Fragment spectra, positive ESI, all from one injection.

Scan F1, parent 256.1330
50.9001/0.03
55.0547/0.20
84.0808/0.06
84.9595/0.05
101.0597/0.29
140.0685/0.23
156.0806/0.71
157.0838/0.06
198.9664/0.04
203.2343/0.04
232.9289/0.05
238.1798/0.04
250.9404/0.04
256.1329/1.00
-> Likely formula C16H18NO2 ([M]+, ion C16H18NO2+). Likely class: Pyridines and derivatives. A better scan would help confirm this. Confidence 0.86. It comes off at 2.5 min.
Ranked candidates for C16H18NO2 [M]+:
  O=C(O)CCCC[n+]1ccc(-c2ccccc2)cc1 (in silico) (16%)
  none of these (84%)
Peak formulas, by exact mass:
  m/z 55.0547 C4H7+
  m/z 84.0808 C5H10N+ (C11H8O2 lost)
  m/z 101.0597 C5H9O2+ (C11H9N lost)
  m/z 156.0806 C11H10N+ (C5H8O2 lost)
  m/z 256.1329 C16H18NO2+ precursor

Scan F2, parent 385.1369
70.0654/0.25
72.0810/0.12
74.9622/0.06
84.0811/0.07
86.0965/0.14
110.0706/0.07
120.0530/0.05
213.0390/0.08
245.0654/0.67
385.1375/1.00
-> Tentative composition C18H22N2NaO6+. This ion alone may not settle the call. Confidence 0.69. It comes off at 2.5 min.
Peak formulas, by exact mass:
  m/z 70.0654 C4H8N+
  m/z 72.0810 C4H10N+
  m/z 84.0811 C5H10N+
  m/z 86.0965 C5H12N+
  m/z 213.0390 C9H9O6+ (C9H13N2Na lost)
  m/z 245.0654 C11H12NNaO4+•
  m/z 385.1375 C18H22N2NaO6+ precursor

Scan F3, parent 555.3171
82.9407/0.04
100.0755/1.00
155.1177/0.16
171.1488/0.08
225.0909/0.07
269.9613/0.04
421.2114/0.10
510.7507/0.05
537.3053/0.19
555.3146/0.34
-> Tentative composition C30H43N4O6+. A better scan would help confirm this. Confidence 0.69. It comes off at 2.5 min.
Peak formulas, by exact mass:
  m/z 100.0755 C5H10NO+
  m/z 155.1177 C8H15N2O+
  m/z 171.1488 C9H19N2O+
  m/z 225.0909 C15H13O2+
  m/z 421.2114 C25H29N2O4+ (C5H14N2O2 lost)
  m/z 537.3053 C30H41N4O5+ (H2O lost)
  m/z 555.3146 C30H43N4O6+ precursor

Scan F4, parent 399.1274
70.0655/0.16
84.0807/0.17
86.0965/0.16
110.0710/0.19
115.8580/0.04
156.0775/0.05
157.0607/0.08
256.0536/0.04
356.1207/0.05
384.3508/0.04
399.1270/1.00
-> [M+Na]+ of C17H20N4O6; best candidate, uncertain: Riboflavin, Cc1cc2nc3c(=O)[nH]c(=O)nc-3n(CC(O)C(O)C(O)CO)c2cc1C. Confidence 0.70. It comes off at 2.5 min.
Ranked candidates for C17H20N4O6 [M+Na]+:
  Riboflavin, Cc1cc2nc3c(=O)[nH]c(=O)nc-3n(CC(O)C(O)C(O)CO)c2cc1C (70%)
  none of these (30%)
Peak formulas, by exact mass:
  m/z 70.0655 C4H8N+
  m/z 84.0807 C5H10N+
  m/z 86.0965 C5H12N+
  m/z 110.0710 C5H8N3+
  m/z 157.0607 C6H9N2O3+
  m/z 256.0536 C7H11N3NaO6+ (C10H9N lost)
  m/z 356.1207 C16H19N3NaO5+ (HNCO lost)
  m/z 399.1270 C17H20N4NaO6+ precursor

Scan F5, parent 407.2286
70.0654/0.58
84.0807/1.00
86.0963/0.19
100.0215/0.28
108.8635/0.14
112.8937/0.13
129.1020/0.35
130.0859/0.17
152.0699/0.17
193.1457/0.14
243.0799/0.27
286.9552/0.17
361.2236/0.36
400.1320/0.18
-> Tentative composition C20H31N4O5+. The call may need more than this one scan. Confidence 0.69. It comes off at 2.5 min.
Ranked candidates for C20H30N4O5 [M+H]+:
  Ile-Gln-Phe, CCC(C)C(N)C(=O)NC(CCC(N)=O)C(=O)NC(Cc1ccccc1)C(=O)O (22%)
  Leu-Gln-Phe, CC(C)CC(N)C(=O)NC(CCC(N)=O)C(=O)NC(Cc1ccccc1)C(=O)O (7%)
  none of these (71%)
Peak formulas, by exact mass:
  m/z 70.0654 C4H8N+
  m/z 84.0807 C5H10N+
  m/z 86.0963 C5H12N+
  m/z 129.1020 C6H13N2O+
  m/z 130.0859 C6H12NO2+
  m/z 152.0699 C8H10NO2+
  m/z 193.1457 C12H19NO+•
  m/z 361.2236 C19H29N4O3+ (CH2O2 lost)

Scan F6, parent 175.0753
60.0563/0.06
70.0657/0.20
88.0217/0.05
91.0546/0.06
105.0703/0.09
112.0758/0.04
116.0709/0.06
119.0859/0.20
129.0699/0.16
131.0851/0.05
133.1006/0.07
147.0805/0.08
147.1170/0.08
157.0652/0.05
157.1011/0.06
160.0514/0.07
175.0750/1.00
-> Mass differences fit H2O to 157.0652, CO to 147.0805, CO2 to 131.0851, CH2O2 to 129.0699. Small ions: 131.0851 C10H11+, 129.0699 C10H9+, 119.0859 C9H11+, 112.0758 C6H10NO+, 105.0703 C8H9+, 91.0546 C7H7+, 70.0657 C4H8N+. It comes off at 2.5 min.

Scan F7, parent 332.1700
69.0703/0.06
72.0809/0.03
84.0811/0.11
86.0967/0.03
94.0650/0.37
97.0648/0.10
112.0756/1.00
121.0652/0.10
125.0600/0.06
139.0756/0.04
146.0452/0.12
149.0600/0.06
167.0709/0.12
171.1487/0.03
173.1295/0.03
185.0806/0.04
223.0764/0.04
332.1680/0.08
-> Tentative composition C15H26NO7+. Confidence 0.68. It comes off at 2.6 min.
Peak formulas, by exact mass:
  m/z 69.0703 C5H9+
  m/z 84.0811 C5H10N+
  m/z 94.0650 C6H8N+
  m/z 97.0648 C6H9O+
  m/z 112.0756 C6H10NO+
  m/z 121.0652 C8H9O+
  m/z 125.0600 C7H9O2+
  m/z 146.0452 C5H8NO4+ (C10H18O3 lost)
  m/z 149.0600 C9H9O2+ (C6H17NO5 lost)
  m/z 167.0709 C9H11O3+ (C6H15NO4 lost)
  m/z 185.0806 C9H13O4+ (C6H13NO3 lost)
  m/z 332.1680 C15H26NO7+ precursor

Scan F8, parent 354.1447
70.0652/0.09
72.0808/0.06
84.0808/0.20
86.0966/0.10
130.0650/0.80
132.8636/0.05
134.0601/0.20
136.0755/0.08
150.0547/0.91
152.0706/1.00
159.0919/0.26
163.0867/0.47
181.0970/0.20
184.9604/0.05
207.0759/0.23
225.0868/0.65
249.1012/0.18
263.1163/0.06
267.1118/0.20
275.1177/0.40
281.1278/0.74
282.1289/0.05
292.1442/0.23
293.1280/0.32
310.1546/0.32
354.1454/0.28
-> Likely formula C19H19N3O4 ([M+H]+, ion C19H20N3O4+). Confidence 0.87. It comes off at 2.6 min.
Ranked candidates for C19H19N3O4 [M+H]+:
  Cc1ncc(CO)c(C2NC(C(=O)O)Cc3c2[nH]c2ccccc32)c1O (46%)
  Cc1ncc(CO)c(C=NC(Cc2c[nH]c3ccccc23)C(=O)O)c1O (9%)
  O=C(O)C1=CC(=CC=NC(Cc2c[nH]c3ccccc23)C(=O)O)CCN1 (3%)
  none of these (42%)
Peak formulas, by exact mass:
  m/z 70.0652 C4H8N+
  m/z 72.0808 C4H10N+
  m/z 84.0808 C5H10N+
  m/z 86.0966 C5H12N+
  m/z 130.0650 C9H8N+
  m/z 134.0601 C8H8NO+
  m/z 136.0755 C8H10NO+
  m/z 150.0547 C8H8NO2+
  m/z 152.0706 C8H10NO2+
  m/z 159.0919 C10H11N2+ (C9H9NO4 lost)
  m/z 163.0867 C9H11N2O+ (C10H9NO3 lost)
  m/z 181.0970 C9H13N2O2+ (C10H7NO2 lost)
  m/z 207.0759 C10H11N2O3+ (C9H9NO lost)
  m/z 225.0868 C10H13N2O4+ (C9H7N lost)
  m/z 249.1012 C16H13N2O+ (C3H7NO3 lost)
  m/z 267.1118 C16H15N2O2+ (C3H5NO2 lost)
  m/z 275.1177 C18H15N2O+ (CH5NO3 lost)
  m/z 281.1278 C17H17N2O2+ (C2H3NO2 lost)
  m/z 292.1442 C18H18N3O+ (CH2O3 lost)
  m/z 293.1280 C18H17N2O2+ (CH3NO2 lost)
  m/z 310.1546 C18H20N3O2+ (CO2 lost)
  m/z 354.1454 C19H20N3O4+ precursor

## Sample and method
Organism or sample type: Mus musculus
Acquired on: Q Exactive
Preparation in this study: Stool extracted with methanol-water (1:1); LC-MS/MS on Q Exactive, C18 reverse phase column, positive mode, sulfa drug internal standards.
Sample: method: C18 reverse phase, positive mode, Q Exactive; material: stool; sleep: ad libitum; treatment: BBS (control); latitude and longitude as deposited: 42.06 N, 87.67 W; extract: methanol-water (1:1); strain: C57BL/6N; time: post stress
Dataset: ONR Primary - Stool
Repository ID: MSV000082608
